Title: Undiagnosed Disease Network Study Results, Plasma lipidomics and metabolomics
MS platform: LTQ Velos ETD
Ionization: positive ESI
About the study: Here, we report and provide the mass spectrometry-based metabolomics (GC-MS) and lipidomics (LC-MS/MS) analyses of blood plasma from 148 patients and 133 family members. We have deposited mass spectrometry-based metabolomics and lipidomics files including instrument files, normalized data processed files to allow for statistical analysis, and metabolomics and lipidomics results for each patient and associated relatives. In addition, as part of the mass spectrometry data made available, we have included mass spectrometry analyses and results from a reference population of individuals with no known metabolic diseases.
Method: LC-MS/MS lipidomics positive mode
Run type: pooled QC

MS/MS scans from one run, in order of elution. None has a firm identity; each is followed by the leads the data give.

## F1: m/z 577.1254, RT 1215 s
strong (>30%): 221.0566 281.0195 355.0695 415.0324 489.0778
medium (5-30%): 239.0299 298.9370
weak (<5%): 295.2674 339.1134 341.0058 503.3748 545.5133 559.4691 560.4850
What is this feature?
Likely siloxane background ion. A better scan would help confirm this.

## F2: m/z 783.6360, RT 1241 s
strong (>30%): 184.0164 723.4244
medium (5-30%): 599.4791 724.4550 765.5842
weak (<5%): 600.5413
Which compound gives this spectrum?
Ion C45H88N2O6P+, likely [M+H]+ of C45H87N2O6P; structure open. Likely class: Sphingolipids. A better scan would help confirm this.
Assigned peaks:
- 599.4791 = C35H68O5P+
- 184.0164 = C7H7NO3P+

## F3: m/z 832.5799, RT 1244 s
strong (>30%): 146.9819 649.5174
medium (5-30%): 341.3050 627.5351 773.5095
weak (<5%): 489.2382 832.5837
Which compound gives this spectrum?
A weak lead: PC 38:4, C46H84NO8P, [M+Na]+.
Assigned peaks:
- 832.5837 = C46H84NNaO8P+ (precursor)
- 773.5095 = C43H75NaO8P+ (loss of C3H9N)
- 627.5351 = C41H71O4+
- 489.2382 = C25H39NaO6P+
- 341.3050 = C21H41O3+
- 146.9819 = C2H5NaO4P+

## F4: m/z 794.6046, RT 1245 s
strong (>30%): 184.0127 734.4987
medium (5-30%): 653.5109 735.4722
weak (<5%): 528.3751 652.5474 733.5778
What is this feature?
A weak lead: PC O-38:5, C46H84NO7P, [M+H]+. A better scan would help confirm this.
Assigned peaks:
- 653.5109 = C38H72NO5P+•

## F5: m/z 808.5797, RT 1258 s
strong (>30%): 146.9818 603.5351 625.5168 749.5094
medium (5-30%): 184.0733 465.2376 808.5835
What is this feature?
Ion C44H84NNaO8P+, likely [M+Na]+ of C44H84NO8P; structure open. Likely class: Glycerophospholipids.
Assigned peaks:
- 808.5835 = C44H84NNaO8P+ (precursor)
- 749.5094 = C41H75NaO8P+ (loss of C3H9N)
- 603.5351 = C39H71O4+
- 465.2376 = C23H39NaO6P+
- 146.9818 = C2H5NaO4P+

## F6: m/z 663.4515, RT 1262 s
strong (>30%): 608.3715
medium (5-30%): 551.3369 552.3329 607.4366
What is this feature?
Composition C42H64O4P+; not identified further. A better scan would help confirm this. Much of the strong signal is not assigned to this ion.

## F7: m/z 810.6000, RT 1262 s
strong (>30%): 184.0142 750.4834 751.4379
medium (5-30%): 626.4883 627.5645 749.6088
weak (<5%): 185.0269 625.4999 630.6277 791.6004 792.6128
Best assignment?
Best ion formula, uncertain: C46H85NO8P+. Much of the strong signal is not assigned to this ion.

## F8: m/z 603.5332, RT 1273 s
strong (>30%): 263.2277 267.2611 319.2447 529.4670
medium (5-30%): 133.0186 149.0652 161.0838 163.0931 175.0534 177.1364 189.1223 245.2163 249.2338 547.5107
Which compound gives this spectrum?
Composition C39H71O4+; not identified further. A better scan would help confirm this. Much of the strong signal is not assigned to this ion.

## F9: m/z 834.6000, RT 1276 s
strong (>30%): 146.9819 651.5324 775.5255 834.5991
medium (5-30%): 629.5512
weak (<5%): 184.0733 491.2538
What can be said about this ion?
Best ion formula, uncertain: C46H86NNaO8P+. Likely class: Glycerophospholipids.
Assigned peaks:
- 834.5991 = C46H86NNaO8P+ (precursor)
- 775.5255 = C43H77NaO8P+ (loss of C3H9N)
- 629.5512 = C41H73O4+
- 146.9819 = C2H5NaO4P+

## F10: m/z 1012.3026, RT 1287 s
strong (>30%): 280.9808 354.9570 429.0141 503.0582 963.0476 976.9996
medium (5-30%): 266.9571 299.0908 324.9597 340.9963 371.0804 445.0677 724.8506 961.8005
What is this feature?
Likely siloxane background ion. A better scan would help confirm this.

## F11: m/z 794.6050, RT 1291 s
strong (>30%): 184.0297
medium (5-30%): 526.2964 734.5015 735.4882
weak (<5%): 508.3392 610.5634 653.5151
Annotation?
Best ion formula, uncertain: C46H85NO7P+. Likely class: Glycerophospholipids. A better scan would help confirm this.
Assigned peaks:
- 508.3392 = C25H51NO7P+

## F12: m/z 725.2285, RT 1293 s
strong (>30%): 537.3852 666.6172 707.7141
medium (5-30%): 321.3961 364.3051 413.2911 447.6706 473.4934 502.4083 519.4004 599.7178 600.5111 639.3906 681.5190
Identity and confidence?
Best ion formula, uncertain: C33H41O18+. A better scan would help confirm this. Much of the strong signal is not assigned to this ion.

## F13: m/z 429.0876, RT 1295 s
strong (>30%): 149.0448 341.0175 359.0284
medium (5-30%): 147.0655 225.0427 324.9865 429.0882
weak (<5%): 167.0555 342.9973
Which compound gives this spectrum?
Likely siloxane background ion.

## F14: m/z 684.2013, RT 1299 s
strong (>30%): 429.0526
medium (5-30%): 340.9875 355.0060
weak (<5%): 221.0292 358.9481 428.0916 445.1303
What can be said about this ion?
Likely siloxane background ion. A better scan would help confirm this.

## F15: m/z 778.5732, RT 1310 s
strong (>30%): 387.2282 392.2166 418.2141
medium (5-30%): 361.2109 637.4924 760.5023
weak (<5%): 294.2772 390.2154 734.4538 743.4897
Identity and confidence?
Composition C45H81NO7P+; not identified further. A better scan would help confirm this.

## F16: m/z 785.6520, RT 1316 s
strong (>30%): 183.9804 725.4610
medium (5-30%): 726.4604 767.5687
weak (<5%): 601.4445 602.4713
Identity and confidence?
Best ion formula, uncertain: C45H90N2O6P+.

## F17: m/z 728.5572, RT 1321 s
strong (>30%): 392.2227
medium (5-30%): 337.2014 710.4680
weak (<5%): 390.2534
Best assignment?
Best ion formula, uncertain: C41H79NO7P+. A better scan would help confirm this.

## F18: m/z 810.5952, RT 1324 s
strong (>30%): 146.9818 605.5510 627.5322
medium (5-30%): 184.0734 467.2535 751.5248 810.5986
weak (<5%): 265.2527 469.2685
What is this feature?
Best ion formula, uncertain: C44H86NNaO8P+. A better scan would help confirm this.
Assigned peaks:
- 810.5986 = C44H86NNaO8P+ (precursor)
- 751.5248 = C41H77NaO8P+ (loss of C3H9N)
- 605.5510 = C39H73O4+
- 467.2535 = C23H41NaO6P+
- 146.9818 = C2H5NaO4P+

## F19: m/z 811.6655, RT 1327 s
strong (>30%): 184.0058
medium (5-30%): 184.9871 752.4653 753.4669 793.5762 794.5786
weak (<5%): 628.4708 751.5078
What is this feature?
Best ion formula, uncertain: C47H92N2O6P+. Another ion of the same compound would help confirm this.

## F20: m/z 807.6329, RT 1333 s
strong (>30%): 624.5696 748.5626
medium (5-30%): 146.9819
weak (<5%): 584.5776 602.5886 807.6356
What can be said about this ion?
A weak lead: SM 40:2;O2, C45H89N2O6P, [M+Na]+.
Assigned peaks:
- 807.6356 = C45H89N2NaO6P+ (precursor)
- 748.5626 = C42H80NNaO6P+ (loss of C3H9N)
- 146.9819 = C2H5NaO4P+

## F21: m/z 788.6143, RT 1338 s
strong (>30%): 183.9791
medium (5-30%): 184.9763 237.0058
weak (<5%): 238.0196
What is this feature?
Ion C44H87NO8P+, likely [M+H]+ of C44H86NO8P; structure open. Likely class: Glycerophospholipids.

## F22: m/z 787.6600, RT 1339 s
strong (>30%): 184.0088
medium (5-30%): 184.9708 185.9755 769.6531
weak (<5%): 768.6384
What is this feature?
Best ion formula, uncertain: C45H90N2O6P+. The selected precursor is its M+2 isotope peak.

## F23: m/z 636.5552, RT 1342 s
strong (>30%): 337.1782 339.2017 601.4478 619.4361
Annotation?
Best ion formula, uncertain: C39H74NO5+. A better scan would help confirm this. Much of the strong signal is not assigned to this ion.

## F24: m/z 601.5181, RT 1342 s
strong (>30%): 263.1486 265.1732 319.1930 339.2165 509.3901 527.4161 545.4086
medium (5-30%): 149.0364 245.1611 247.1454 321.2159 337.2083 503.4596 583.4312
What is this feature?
Best ion formula, uncertain: C39H69O4+. A better scan would help confirm this. Much of the strong signal is not assigned to this ion.

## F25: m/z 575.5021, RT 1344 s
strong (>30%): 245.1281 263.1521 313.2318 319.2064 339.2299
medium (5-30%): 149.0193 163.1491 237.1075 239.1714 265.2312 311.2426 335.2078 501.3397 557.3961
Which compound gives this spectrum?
Composition C37H67O4+; not identified further. A better scan would help confirm this. Much of the strong signal is not assigned to this ion.

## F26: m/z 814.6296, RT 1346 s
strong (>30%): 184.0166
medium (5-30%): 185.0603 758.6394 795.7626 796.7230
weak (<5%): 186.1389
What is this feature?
Ion C46H89NO8P+, likely [M+H]+ of C46H88NO8P; structure open. Likely class: Glycerophospholipids. A better scan would help confirm this.
Assigned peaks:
- 758.6394 = C44H89NO6P+ (loss of C2O2)
- 185.0603 = C12H9O2+
- 184.0166 = C7H7NO3P+

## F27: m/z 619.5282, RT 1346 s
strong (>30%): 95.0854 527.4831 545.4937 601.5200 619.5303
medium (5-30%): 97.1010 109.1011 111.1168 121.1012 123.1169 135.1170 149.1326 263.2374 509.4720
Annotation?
Ion C39H71O5+, likely [M+H]+ of C39H70O5; structure open.
Assigned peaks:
- 619.5303 = C39H71O5+ (precursor)
- 601.5200 = C39H69O4+ (loss of H2O)
- 545.4937 = C36H65O3+ (loss of C3H6O2)
- 527.4831 = C36H63O2+ (loss of C3H8O3)
- 509.4720 = C36H61O+
- 263.2374 = C18H31O+
- 149.1326 = C11H17+
- 135.1170 = C10H15+
- 123.1169 = C9H15+
- 121.1012 = C9H13+
- 111.1168 = C8H15+
- 109.1011 = C8H13+
- 97.1010 = C7H13+
- 95.0854 = C7H11+

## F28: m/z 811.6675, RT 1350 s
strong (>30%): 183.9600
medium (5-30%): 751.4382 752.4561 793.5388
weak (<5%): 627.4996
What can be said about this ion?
Composition C47H92N2O6P+; not identified further. A better scan would help confirm this. Much of the strong signal is not assigned to this ion.

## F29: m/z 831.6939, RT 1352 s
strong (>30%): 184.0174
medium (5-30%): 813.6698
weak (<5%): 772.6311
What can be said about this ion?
Best ion formula, uncertain: C47H96N2O7P+. A better scan would help confirm this.
